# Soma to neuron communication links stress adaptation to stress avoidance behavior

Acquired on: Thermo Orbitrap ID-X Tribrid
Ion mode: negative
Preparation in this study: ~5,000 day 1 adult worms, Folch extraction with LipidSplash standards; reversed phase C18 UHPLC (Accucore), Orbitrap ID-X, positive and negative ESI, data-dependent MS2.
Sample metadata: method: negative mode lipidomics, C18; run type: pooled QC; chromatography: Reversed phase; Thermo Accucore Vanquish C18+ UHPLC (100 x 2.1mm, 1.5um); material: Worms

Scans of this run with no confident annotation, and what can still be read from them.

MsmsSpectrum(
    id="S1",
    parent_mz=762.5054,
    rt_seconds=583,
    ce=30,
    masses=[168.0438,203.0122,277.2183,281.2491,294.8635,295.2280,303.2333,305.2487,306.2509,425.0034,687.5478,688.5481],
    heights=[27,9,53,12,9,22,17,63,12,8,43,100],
    assignment=["C4H11NO4P-","C7H8O5P-","","C18H33O2-","","C18H31O3-","C20H31O2-","C20H33O2-","","","",""]
)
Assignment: Ion formula C43H73NO8P-; adduct and structure open.

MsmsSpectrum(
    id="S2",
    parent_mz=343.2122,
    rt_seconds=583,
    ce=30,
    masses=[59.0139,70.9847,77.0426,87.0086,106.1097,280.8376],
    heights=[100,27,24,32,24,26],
    assignment=["C2H3O2-","","","C3H3O3-","",""]
)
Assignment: Ion formula probably C18H31O6-. The spectrum may be mixed.

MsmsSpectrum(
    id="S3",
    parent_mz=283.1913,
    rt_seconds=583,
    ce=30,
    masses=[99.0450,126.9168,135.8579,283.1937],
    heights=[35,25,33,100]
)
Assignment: Ion formula probably C16H27O4-. The spectrum may be mixed.

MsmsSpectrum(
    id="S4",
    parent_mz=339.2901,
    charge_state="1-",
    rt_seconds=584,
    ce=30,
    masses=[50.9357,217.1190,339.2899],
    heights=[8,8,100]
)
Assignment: Ion formula probably C21H39O3-. A better scan would help confirm this. The spectrum may be mixed.

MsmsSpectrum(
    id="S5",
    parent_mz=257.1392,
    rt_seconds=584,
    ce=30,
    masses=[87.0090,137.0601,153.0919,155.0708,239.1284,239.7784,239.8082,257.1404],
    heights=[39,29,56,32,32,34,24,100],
    assignment=["C3H3O3- loss of C10H18O2","C8H9O2- loss of C5H12O3","C9H13O2- loss of C4H8O3","C8H11O3- loss of C5H10O2","C13H19O4- loss of H2O","","","C13H21O5- (precursor)"]
)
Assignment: Ion formula probably C13H21O5-. The spectrum may be mixed.
Chance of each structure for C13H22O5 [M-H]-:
- CCC1OC2OC(C=CCO)C(O)C2(C)C1(C)O (10%)
- something else (90%)

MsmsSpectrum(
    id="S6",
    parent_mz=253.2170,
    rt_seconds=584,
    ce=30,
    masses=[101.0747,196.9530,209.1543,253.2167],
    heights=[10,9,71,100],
    assignment=["","","C13H21O2- loss of C3H8","C16H29O2- (precursor)"]
)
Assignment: Likely formula C16H30O2 ([M-H]-, ion C16H29O2-). The spectrum may be mixed.

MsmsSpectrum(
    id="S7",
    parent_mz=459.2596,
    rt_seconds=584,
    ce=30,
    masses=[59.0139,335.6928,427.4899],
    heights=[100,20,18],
    assignment=["C2H3O2-","",""]
)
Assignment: Ion formula probably C23H39O9-. A better scan would help confirm this. The spectrum may be mixed.

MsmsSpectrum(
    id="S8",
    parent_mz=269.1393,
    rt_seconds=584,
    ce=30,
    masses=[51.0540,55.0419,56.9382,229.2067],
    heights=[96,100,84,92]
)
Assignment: Ion formula C14H21O5-; adduct and structure open. A better scan would help confirm this. The spectrum may be mixed.

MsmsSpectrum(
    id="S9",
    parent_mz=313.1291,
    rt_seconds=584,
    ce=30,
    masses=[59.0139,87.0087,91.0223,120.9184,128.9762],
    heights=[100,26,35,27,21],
    assignment=["C2H3O2-","C3H3O3-","","",""]
)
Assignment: Ion formula probably C15H21O7-. A better scan would help confirm this. The spectrum may be mixed.

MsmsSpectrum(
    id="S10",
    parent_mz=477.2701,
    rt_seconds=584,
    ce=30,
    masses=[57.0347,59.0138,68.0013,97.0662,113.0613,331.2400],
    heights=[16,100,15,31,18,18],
    assignment=["C3H5O-","C2H3O2-","","C6H9O-","C6H9O2-",""]
)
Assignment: Ion formula probably C23H41O10-. Another ion of the same compound would help confirm this. The spectrum may be mixed.

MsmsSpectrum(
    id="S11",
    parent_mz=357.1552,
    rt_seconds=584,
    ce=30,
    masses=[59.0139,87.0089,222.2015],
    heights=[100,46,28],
    assignment=["C2H3O2-","C3H3O3-",""]
)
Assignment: Ion formula probably C17H25O8-. The spectrum may be mixed.

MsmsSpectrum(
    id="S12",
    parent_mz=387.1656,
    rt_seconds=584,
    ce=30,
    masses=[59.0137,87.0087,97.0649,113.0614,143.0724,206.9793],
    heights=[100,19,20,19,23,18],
    assignment=["C2H3O2-","C3H3O3-","C6H9O-","C6H9O2-","",""]
)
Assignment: Ion formula probably C18H27O9-. The spectrum may be mixed.

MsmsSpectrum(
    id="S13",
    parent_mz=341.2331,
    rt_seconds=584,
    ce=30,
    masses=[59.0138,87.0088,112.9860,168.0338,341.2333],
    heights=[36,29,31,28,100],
    assignment=["C2H3O2-","C3H3O3-","","","C19H33O5- (precursor)"]
)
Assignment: Ion formula probably C19H33O5-. The spectrum may be mixed.

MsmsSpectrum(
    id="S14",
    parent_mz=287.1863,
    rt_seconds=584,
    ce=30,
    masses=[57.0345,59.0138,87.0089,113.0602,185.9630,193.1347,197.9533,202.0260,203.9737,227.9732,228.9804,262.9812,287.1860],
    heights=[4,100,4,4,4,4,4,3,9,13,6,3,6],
    assignment=["C3H5O-","C2H3O2-","","C6H9O2- loss of C9H18O3","","","","","","","","","C15H27O5- (precursor)"]
)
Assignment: Ion formula probably C15H27O5-. Another ion of the same compound would help confirm this. The spectrum may be mixed.

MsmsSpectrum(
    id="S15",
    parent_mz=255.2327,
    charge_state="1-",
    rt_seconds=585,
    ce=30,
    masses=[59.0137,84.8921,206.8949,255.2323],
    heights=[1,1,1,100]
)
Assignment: Ion formula probably C16H31O2-. Possibly formed in the source.
